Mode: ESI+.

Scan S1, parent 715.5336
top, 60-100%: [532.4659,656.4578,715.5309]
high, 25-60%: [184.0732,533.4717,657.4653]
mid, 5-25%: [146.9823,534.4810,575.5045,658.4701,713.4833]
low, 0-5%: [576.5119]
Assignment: Tentatively the lipid SM 34:2;O4 (C39H77N2O8P, [M+H-H2O]+). Estimated probability 0.53. Elutes at 9.3 min.
Annotated peaks: 715.5309 C39H76N2O7P+ precursor; 656.4578 C36H67NO7P+ (C3H9N lost); 146.9823 C4H4O4P+

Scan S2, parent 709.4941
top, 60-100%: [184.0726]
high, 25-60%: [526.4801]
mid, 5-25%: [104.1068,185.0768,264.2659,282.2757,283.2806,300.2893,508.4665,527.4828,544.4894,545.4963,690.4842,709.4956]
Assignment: Ion formula probably C40H71NO7P+. The selected precursor is its M+1 isotope peak. Estimated probability 0.50. Elutes at 9.4 min.

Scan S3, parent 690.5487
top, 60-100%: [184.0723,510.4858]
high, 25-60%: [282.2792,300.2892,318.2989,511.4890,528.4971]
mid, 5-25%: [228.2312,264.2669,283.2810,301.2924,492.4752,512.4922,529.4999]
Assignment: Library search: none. No formula scored well. Neutral losses: C6H10O5 to 528.4971, C6H12O6 to 510.4858. Elutes at 9.6 min.

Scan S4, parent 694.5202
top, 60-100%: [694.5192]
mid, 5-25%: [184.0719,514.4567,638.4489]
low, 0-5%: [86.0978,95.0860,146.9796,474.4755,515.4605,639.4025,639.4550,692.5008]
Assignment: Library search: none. No formula scored well. Neutral losses: C6H12O6 to 514.4567. By mass alone: 95.0860 C7H11+, 86.0978 C5H12N+. Elutes at 9.9 min.

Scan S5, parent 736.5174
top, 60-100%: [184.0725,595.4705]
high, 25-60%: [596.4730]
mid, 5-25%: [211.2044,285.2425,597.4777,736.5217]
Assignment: Ion formula probably C42H75NO7P+. This scan alone may not settle the call. Estimated probability 0.70. Elutes at 10.0 min.
Annotated peaks: 736.5217 C42H75NO7P+ precursor; 285.2425 C17H33O3+; 211.2044 C14H27O+; 184.0725 C5H15NO4P+

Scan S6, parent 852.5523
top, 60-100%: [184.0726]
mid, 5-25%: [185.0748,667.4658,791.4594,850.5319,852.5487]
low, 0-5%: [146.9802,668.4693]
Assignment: Ion formula probably C43H83NO13P+. This ion alone may not settle the call. Estimated probability 0.78. Elutes at 10.1 min.

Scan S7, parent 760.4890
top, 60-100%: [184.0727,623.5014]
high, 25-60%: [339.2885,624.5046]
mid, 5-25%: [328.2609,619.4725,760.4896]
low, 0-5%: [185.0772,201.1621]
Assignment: Ion formula probably C43H71NO8P+. This scan alone may not settle the call. Estimated probability 0.79. Elutes at 10.6 min.
Annotated peaks: 760.4896 C43H71NO8P+ precursor; 623.5014 C41H67O4+; 619.4725 C41H63O4+; 339.2885 C21H39O3+; 328.2609 C22H34NO+; 201.1621 C15H21+

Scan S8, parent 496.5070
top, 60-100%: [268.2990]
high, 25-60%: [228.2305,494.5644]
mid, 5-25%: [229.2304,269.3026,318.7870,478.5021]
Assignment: Tentatively N-(3-hydroxyoctadecan-2-yl)tetradecanamide, CCCCCCCCCCCCCCCC(O)C(C)NC(=O)CCCCCCCCCCCCC or a related isomer (C32H65NO2, [M+H]+). Estimated probability 0.70. Elutes at 11.6 min.
Candidates for C32H65NO2 [M+H]+, with the chance of each: N-(3-hydroxyoctadecan-2-yl)tetradecanamide, CCCCCCCCCCCCCCCC(O)C(C)NC(=O)CCCCCCCCCCCCC 0.70; N-(3-hydroxyoctadecyl)tetradecanamide, CCCCCCCCCCCCCCCC(O)CCNC(=O)CCCCCCCCCCCCC 0.04; none of these 0.26
Annotated peaks: 268.2990 C18H38N+; 228.2305 C14H30NO+

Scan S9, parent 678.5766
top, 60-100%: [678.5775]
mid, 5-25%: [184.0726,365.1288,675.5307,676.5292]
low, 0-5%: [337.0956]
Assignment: Ion formula probably C38H81NO6P+. This scan alone may not settle the call. Elutes at 12.3 min.

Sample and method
Source given for the study: food metagenome
Acquired on: maXis
Sample metadata: material: xxs trout (head 16)
Title: GFOP - subsets - Qemistree
Repository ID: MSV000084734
